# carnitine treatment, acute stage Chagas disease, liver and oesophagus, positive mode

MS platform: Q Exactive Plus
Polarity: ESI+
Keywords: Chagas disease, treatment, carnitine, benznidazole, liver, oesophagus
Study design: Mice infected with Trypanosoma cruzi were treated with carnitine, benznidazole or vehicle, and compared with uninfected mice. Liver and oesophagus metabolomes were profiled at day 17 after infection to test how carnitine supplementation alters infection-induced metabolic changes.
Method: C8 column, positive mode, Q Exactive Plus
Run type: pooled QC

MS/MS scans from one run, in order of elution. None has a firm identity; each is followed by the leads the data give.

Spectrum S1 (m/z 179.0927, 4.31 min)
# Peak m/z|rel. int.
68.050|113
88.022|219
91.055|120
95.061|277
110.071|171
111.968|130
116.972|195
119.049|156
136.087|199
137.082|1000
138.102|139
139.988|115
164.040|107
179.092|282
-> Likely formula C8H10N4O ([M+H]+, ion C8H11N4O+). Estimated probability 0.82.
Peak assignments: 179.092: precursor; 137.082: C6H9N4+ (loss of C2H2O); 136.087: C7H10N3+ (loss of HNCO); 110.071: C5H8N3+ (loss of C3H3NO); 95.061: C5H7N2+ (loss of C3H4N2O); 68.050: C4H6N+

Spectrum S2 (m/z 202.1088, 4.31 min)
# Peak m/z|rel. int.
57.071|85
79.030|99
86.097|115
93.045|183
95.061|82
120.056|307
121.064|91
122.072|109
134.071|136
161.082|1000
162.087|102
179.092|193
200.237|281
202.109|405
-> Tentative composition C10H12N5+. Estimated probability 0.82.
Peak assignments: 202.109: precursor; 161.082: C8H9N4+ (loss of C2H3N); 134.071: C7H8N3+ (loss of C3H4N2); 122.072: C6H8N3+ (loss of C4H4N2); 120.056: C6H6N3+ (loss of C4H6N2); 95.061: C5H7N2+; 93.045: C5H5N2+; 79.030: C4H3N2+; 57.071: C4H9+

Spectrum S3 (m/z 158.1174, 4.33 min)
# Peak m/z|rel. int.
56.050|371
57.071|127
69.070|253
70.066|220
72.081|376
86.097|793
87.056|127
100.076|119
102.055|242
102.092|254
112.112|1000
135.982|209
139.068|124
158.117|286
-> Likely formula C8H15NO2 ([M+H]+, ion C8H16NO2+). Estimated probability 0.84.
Structure candidates for C8H15NO2 [M+H]+, most likely first: 2-(ethenylamino)-4-methylpentanoic acid, C=CNC(CC(C)C)C(=O)O, p=0.12; 2-methyl-4-(2-methylpropyl)-1,3-oxazolidin-5-one, CC(C)CC1NC(C)OC1=O, p=0.04; something else, p=0.84
Peak assignments: 158.117: precursor; 112.112: C7H14N+ (loss of CH2O2); 102.092: C5H12NO+ (loss of C3H4O); 102.055: C4H8NO2+ (loss of C4H8); 100.076: C5H10NO+ (loss of C3H6O); 86.097: C5H12N+ (loss of C3H4O2); 72.081: C4H10N+ (loss of C4H6O2); 70.066: C4H8N+ (loss of C4H8O2); 69.070: C5H9+ (loss of C3H7NO2); 57.071: C4H9+; 56.050: C3H6N+

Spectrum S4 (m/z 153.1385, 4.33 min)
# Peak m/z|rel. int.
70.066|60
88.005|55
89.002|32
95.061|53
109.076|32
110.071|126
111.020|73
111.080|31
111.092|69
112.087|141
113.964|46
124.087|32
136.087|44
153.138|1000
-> Tentative composition C9H17N2+. A better scan would help confirm this.

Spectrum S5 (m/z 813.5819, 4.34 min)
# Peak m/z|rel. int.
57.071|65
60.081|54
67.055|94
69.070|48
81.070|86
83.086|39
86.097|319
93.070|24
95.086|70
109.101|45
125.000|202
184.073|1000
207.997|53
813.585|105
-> Fragments with one fitting formula: 95.086 C7H11+, 86.097 C5H12N+, 81.070 C6H9+, 67.055 C5H7+, 60.081 C3H10N+, 57.071 C4H9+.

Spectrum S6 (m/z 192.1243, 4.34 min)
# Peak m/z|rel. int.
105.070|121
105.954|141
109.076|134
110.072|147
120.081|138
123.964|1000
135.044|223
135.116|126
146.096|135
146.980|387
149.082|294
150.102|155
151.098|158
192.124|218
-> Tentative composition C9H14N5+. Some main peaks are unassigned, so the spectrum may be mixed.

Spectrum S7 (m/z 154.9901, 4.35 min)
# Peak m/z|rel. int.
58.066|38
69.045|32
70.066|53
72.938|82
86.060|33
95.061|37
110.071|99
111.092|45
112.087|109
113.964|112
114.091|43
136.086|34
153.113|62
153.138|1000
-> Unassigned.

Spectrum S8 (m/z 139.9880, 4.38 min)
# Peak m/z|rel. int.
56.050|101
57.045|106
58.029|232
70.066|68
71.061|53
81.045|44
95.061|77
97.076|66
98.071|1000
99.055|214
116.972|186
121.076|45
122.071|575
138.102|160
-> No annotation.

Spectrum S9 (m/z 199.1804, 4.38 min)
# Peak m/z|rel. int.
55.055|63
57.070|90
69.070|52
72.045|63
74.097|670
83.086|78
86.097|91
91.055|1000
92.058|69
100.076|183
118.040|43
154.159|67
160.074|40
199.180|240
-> Tentative composition C11H23N2O+. The call may need more than this one scan. Estimated probability 0.83.
Structure candidates for C11H22N2O [M+H]+, most likely first: 3-cyclohexyl-1,1-diethylurea, CCN(CC)C(=O)NC1CCCCC1, p=0.30; 3-(cyclopentylmethyl)-1,1-diethylurea, CCN(CC)C(=O)NCC1CCCC1, p=0.04; something else, p=0.66
Peak assignments: 199.180: precursor; 154.159: C10H20N+ (loss of CH3NO); 100.076: C5H10NO+ (loss of C6H13N); 91.055: C7H7+; 86.097: C5H12N+; 83.086: C6H11+; 74.097: C4H12N+; 72.045: C3H6NO+; 69.070: C5H9+; 57.070: C4H9+; 55.055: C4H7+

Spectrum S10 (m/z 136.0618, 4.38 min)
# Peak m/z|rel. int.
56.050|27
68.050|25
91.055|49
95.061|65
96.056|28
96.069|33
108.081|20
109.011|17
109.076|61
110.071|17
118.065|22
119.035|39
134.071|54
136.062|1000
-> The ion is C5H6N5+.

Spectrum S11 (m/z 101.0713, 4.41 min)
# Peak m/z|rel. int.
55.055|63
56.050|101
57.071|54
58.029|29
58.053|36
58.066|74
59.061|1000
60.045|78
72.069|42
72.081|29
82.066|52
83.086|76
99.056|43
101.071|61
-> Likely formula C4H8N2O ([M+H]+, ion C4H9N2O+). Estimated probability 0.81.
Peak assignments: 101.071: precursor; 60.045: C2H6NO+ (loss of C2H3N); 59.061: C2H7N2+ (loss of C2H2O); 58.066: C3H8N+ (loss of HNCO); 56.050: C3H6N+ (loss of CH3NO)

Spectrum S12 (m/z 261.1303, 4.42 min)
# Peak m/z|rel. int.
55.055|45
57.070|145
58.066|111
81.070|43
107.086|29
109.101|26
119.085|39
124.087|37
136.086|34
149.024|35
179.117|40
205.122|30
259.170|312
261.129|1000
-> Tentative composition C10H22NaO6+. This ion alone may not settle the call.

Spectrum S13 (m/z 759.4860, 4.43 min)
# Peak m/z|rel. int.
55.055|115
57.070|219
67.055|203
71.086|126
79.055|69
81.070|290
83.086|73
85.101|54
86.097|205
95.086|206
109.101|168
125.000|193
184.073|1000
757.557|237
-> Fragments with one fitting formula: 109.101 C8H13+, 95.086 C7H11+, 86.097 C5H12N+, 85.101 C6H13+, 83.086 C6H11+, 81.070 C6H9+, 79.055 C6H7+, 71.086 C5H11+, 67.055 C5H7+, 57.070 C4H9+, 55.055 C4H7+.

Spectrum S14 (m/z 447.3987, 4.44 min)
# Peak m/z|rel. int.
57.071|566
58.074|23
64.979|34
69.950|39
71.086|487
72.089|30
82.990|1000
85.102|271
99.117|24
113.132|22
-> Likely formula C26H55O3P ([M+H]+, ion C26H56O3P+). Estimated probability 0.88.
Structure candidates for C26H55O3P [M+H]+, most likely first: ditridecyl hydrogen phosphite, CCCCCCCCCCCCCOP(O)OCCCCCCCCCCCCC, p=0.30; bis(11-methyldodecyl) hydrogen phosphite, CC(C)CCCCCCCCCCOP(O)OCCCCCCCCCCC(C)C, p=0.07; octyl bis(3,5,5-trimethylhexyl) phosphite, CCCCCCCCOP(OCCC(C)CC(C)(C)C)OCCC(C)CC(C)(C)C, p=0.04; decyl dioctyl phosphite, CCCCCCCCCCOP(OCCCCCCCC)OCCCCCCCC, p=0.04; CC(C)CCCCCCCOP(OCCCCCC(C)C)OCCCCCC(C)C (in silico), p=0.03; something else, p=0.52
Peak assignments: 85.102: C6H13+; 82.990: H4O3P+; 71.086: C5H11+; 57.071: C4H9+

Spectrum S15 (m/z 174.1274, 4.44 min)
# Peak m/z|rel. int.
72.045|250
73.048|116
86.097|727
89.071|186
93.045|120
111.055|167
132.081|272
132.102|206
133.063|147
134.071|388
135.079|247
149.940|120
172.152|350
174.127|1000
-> Tentative composition C12H16N+.

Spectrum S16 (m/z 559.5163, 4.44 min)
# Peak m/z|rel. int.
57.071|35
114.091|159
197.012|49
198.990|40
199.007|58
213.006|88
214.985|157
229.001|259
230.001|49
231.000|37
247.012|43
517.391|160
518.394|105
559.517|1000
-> The ion is C34H68N2NaO2+. This ion alone may not settle the call.

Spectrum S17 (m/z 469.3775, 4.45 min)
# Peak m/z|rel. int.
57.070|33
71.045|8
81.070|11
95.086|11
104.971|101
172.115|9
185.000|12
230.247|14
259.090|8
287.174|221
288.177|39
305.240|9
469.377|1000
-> Likely formula C26H55O3P ([M+Na]+, ion C26H55NaO3P+). Estimated probability 0.83.
Structure candidates for C26H55O3P [M+Na]+, most likely first: ditridecyl hydrogen phosphite, CCCCCCCCCCCCCOP(O)OCCCCCCCCCCCCC, p=0.33; bis(11-methyldodecyl) hydrogen phosphite, CC(C)CCCCCCCCCCOP(O)OCCCCCCCCCCC(C)C, p=0.11; something else, p=0.56
Peak assignments: 469.377: precursor; 287.174: C13H29NaO3P+; 104.971: H3NaO3P+; 95.086: C7H11+; 81.070: C6H9+; 57.070: C4H9+

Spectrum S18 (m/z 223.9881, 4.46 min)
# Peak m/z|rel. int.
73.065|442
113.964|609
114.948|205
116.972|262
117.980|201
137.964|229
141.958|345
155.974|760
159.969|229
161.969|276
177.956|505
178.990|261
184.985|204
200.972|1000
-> Reads as inorganic or metal-containing ion. Estimated probability 0.65.

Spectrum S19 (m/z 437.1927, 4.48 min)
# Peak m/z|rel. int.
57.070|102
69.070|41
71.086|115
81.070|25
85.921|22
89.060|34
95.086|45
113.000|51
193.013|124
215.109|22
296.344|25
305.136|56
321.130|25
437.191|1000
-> Tentative composition C24H30NaO6+. Estimated probability 0.80.
Peak assignments: 437.191: precursor; 321.130: C15H22NaO6+; 305.136: C15H22NaO5+; 193.013: C9H5O5+; 95.086: C7H11+; 81.070: C6H9+; 71.086: C5H11+; 69.070: C5H9+; 57.070: C4H9+

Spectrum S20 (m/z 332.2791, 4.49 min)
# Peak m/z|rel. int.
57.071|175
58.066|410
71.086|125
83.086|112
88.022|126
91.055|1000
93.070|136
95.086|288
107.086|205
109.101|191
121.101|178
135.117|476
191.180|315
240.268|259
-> Tentative composition C18H38NO4+. The call may need more than this one scan. Estimated probability 0.62.
Peak assignments: 240.268: C16H34N+ (loss of C2H4O4); 135.117: C10H15+; 121.101: C9H13+; 109.101: C8H13+; 107.086: C8H11+; 95.086: C7H11+; 93.070: C7H9+; 91.055: C7H7+; 83.086: C6H11+; 71.086: C5H11+; 57.071: C4H9+

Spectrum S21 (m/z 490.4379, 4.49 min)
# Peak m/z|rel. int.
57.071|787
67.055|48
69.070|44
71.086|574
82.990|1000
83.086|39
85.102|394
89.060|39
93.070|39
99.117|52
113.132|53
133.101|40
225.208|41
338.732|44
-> Fragments with one fitting formula: 113.132 C8H17+, 99.117 C7H15+, 85.102 C6H13+, 71.086 C5H11+, 57.071 C4H9+. Ranked ion formulas (unconfirmed): C28H61NO3P+ 0.13.

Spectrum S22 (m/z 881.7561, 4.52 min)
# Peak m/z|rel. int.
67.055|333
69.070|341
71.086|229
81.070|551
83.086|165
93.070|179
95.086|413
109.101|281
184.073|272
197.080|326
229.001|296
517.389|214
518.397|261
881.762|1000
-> Fragments with one fitting formula: 109.101 C8H13+, 95.086 C7H11+, 93.070 C7H9+, 83.086 C6H11+, 81.070 C6H9+, 71.086 C5H11+, 69.070 C5H9+, 67.055 C5H7+.

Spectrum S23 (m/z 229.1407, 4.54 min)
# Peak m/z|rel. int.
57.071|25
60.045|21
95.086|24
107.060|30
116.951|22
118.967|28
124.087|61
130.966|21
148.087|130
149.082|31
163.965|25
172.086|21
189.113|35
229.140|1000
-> Fragments with one fitting formula: 148.087 C8H10N3+, 124.087 C6H10N3+, 107.060 C6H7N2+, 57.071 C4H9+. Ranked ion formulas (unconfirmed): C8H17N6O2+ 0.17.

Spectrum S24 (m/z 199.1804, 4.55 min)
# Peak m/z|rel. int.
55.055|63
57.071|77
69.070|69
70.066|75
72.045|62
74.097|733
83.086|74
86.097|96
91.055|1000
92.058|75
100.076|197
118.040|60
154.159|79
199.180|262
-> Tentative composition C11H23N2O+. The call may need more than this one scan. Estimated probability 0.83.
Structure candidates for C11H22N2O [M+H]+, most likely first: 3-cyclohexyl-1,1-diethylurea, CCN(CC)C(=O)NC1CCCCC1, p=0.30; 3-(cyclopentylmethyl)-1,1-diethylurea, CCN(CC)C(=O)NCC1CCCC1, p=0.04; something else, p=0.66
Peak assignments: 199.180: precursor; 154.159: C10H20N+ (loss of CH3NO); 100.076: C5H10NO+ (loss of C6H13N); 91.055: C7H7+; 86.097: C5H12N+; 83.086: C6H11+; 74.097: C4H12N+; 72.045: C3H6NO+; 70.066: C4H8N+; 69.070: C5H9+; 57.071: C4H9+; 55.055: C4H7+

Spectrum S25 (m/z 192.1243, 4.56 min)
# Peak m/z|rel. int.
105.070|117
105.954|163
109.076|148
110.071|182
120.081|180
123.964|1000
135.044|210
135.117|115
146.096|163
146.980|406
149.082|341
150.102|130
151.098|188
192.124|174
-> Tentative composition C9H14N5+.

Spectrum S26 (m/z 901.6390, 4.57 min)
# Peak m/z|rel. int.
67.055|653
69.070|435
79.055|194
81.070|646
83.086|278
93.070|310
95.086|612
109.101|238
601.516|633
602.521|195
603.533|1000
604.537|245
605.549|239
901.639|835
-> Fragments with one fitting formula: 109.101 C8H13+, 95.086 C7H11+, 93.070 C7H9+, 83.086 C6H11+, 81.070 C6H9+, 79.055 C6H7+, 69.070 C5H9+, 67.055 C5H7+.

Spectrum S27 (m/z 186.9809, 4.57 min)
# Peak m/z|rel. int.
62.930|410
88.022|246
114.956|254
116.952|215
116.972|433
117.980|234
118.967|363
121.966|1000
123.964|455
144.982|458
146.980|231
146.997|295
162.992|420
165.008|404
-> Reads as inorganic or metal-containing ion. Estimated probability 0.80.

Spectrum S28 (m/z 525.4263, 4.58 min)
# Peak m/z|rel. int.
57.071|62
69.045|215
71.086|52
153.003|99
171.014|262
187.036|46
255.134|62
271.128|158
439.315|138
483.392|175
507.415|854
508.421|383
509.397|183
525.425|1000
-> Mass differences fit H2O to 507.415. Fragments with one fitting formula: 71.086 C5H11+, 69.045 C3H5N2+, 57.071 C4H9+.

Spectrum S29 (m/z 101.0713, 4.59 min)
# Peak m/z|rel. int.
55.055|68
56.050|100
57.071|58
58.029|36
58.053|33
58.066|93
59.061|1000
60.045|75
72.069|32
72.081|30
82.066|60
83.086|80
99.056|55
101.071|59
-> Likely formula C4H8N2O ([M+H]+, ion C4H9N2O+). Estimated probability 0.81.
Peak assignments: 101.071: precursor; 60.045: C2H6NO+ (loss of C2H3N); 59.061: C2H7N2+ (loss of C2H2O); 58.066: C3H8N+ (loss of HNCO); 56.050: C3H6N+ (loss of CH3NO)
